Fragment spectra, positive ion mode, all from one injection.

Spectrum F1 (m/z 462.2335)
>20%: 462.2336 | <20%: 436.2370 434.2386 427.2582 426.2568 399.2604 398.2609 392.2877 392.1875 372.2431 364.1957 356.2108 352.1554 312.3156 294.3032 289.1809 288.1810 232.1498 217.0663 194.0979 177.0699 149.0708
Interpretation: Losses from the precursor: CO to 434.2386, HCl to 426.2568. Retention 6.3 min.

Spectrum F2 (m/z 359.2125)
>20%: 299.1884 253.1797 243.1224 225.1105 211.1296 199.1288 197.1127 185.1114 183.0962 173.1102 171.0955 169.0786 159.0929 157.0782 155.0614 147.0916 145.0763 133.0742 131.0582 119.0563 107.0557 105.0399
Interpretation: Low-mass fragments fit 145.0763 C9H9N2+. Retention 6.5 min.

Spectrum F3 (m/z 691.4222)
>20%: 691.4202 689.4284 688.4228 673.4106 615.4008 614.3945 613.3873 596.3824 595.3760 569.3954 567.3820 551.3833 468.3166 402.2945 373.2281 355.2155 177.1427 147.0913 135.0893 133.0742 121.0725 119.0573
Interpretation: Losses from the precursor: H2O to 673.4106. Retention 6.5 min.

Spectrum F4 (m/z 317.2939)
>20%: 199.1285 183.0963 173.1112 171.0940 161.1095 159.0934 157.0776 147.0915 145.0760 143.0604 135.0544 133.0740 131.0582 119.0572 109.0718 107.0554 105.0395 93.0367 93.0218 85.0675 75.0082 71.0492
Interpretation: Low-mass fragments fit 75.0082 C2H3O3+, 71.0492 C4H7O+. Retention 6.5 min.

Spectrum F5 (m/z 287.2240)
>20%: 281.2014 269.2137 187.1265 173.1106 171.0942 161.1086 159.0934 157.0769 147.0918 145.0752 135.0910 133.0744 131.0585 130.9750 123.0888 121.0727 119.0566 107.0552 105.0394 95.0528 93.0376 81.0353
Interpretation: Losses from the precursor: H2O to 269.2137. Retention 6.6 min.

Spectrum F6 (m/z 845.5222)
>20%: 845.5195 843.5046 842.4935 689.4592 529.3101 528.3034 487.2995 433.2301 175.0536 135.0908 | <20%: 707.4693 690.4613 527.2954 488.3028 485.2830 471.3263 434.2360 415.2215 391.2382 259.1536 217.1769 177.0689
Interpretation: Not annotated. Retention 6.6 min.

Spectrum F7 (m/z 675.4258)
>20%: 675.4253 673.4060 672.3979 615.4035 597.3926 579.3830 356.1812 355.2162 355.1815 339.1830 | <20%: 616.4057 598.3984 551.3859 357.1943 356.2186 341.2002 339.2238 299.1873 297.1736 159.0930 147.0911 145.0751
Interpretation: Losses from the precursor: C2H4O2 to 615.4035. Ion formula probably C42H59O7+. A better scan would help confirm this. Retention 6.6 min.

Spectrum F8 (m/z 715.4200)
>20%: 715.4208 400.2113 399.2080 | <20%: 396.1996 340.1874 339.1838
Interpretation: Ion formula probably C42H60NaO8+. This ion alone may not settle the call. Retention 6.7 min.

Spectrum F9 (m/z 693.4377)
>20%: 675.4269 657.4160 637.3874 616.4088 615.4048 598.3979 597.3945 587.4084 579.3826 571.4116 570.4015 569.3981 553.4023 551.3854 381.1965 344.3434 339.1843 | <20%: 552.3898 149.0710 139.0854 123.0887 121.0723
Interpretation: Losses from the precursor: H2O to 675.4269, 2 H2O to 657.4160. Ion formula probably C42H61O8+. Retention 6.8 min.

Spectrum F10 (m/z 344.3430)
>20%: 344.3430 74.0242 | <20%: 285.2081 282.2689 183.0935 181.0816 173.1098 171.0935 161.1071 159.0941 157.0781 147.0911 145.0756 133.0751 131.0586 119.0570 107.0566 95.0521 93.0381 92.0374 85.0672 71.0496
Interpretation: Low-mass fragments fit 74.0242 C2H4NO2+, 71.0496 C4H7O+. Retention 6.8 min.

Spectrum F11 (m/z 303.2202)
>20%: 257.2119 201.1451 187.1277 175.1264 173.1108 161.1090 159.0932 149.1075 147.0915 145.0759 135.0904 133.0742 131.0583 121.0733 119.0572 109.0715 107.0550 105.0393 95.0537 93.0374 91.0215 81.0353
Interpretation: Unassigned. Retention 6.8 min.

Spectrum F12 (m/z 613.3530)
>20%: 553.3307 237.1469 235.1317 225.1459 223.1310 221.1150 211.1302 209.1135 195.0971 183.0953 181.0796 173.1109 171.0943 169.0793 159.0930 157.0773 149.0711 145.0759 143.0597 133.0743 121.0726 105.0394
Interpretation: Losses from the precursor: C2H4O2 to 553.3307. Low-mass fragments fit 145.0759 C9H9N2+. Retention 6.9 min.

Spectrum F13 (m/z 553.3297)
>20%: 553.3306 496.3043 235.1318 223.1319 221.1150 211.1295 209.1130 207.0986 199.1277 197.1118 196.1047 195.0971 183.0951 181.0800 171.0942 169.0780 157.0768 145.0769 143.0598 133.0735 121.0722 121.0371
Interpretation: Low-mass fragments fit 143.0598 C9H7N2+. Retention 6.9 min.

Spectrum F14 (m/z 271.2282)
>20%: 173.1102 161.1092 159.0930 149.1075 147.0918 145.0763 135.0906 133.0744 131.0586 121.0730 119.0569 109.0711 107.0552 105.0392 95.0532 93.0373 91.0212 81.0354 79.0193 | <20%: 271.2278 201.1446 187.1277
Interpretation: Unassigned. Retention 6.9 min.

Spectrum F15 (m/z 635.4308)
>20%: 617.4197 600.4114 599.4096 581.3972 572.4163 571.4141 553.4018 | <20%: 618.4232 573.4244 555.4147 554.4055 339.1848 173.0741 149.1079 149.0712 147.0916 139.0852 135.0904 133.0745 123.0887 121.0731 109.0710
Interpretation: Losses from the precursor: H2O to 617.4197, 2 H2O to 599.4096, 3 H2O to 581.3972, CH2O2 + H2O to 571.4141. Low-mass fragments fit 149.1079 C9H13N2+. Retention 7.0 min.

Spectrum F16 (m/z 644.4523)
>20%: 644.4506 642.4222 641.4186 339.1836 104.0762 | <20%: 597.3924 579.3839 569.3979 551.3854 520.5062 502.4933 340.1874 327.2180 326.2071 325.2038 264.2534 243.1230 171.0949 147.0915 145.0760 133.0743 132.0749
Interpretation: Low-mass fragments fit 145.0760 C9H9N2+. Retention 7.0 min.

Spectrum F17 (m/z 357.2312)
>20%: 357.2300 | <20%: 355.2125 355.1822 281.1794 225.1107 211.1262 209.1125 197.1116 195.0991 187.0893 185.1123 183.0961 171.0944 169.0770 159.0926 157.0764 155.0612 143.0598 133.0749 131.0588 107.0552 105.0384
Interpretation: Low-mass fragments fit 157.0764 C10H9N2+, 143.0598 C9H7N2+. Retention 7.1 min.

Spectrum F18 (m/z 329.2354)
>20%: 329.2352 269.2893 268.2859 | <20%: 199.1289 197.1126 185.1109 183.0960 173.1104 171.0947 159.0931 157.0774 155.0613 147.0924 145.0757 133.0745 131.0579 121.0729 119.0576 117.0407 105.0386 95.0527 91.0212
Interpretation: Unassigned. Retention 7.1 min.

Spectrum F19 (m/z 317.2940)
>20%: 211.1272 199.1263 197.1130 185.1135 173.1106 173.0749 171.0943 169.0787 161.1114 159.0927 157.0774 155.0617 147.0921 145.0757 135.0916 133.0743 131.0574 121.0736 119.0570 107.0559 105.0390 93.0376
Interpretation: Low-mass fragments fit 135.0916 C8H11N2+. Retention 7.2 min.

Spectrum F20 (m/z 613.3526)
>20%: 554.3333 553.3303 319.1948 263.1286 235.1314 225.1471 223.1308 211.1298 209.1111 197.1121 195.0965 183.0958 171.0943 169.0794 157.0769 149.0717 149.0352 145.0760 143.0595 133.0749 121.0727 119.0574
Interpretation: Losses from the precursor: C2H4O2 to 553.3303. Low-mass fragments fit 145.0760 C9H9N2+. Retention 7.3 min.

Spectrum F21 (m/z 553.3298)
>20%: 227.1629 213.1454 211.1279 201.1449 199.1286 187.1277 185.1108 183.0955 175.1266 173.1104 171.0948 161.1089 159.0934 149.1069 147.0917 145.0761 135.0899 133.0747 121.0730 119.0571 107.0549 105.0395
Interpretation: Low-mass fragments fit 149.1069 C9H13N2+, 145.0761 C9H9N2+. Retention 7.3 min.

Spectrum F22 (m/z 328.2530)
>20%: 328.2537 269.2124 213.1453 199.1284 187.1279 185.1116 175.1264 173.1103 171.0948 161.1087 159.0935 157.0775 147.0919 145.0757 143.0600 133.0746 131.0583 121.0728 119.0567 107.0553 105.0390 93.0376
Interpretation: Unknown. Retention 7.3 min.

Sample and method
Organism or sample type: Sarcophyton glaucum
Instrument: maXis
Study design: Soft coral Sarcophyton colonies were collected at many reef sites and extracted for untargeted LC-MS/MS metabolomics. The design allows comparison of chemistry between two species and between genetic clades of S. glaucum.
Extract: dichloromethane-methanol (1:1)
Material: soft coral tissue, dried
Genotype: clade F
Method: C18 reverse phase, ESI positive, maXis
Latitude and longitude as deposited: 7.27 N, 134.53 E
Project: Sarcophyton coral samples from Palau
Accession: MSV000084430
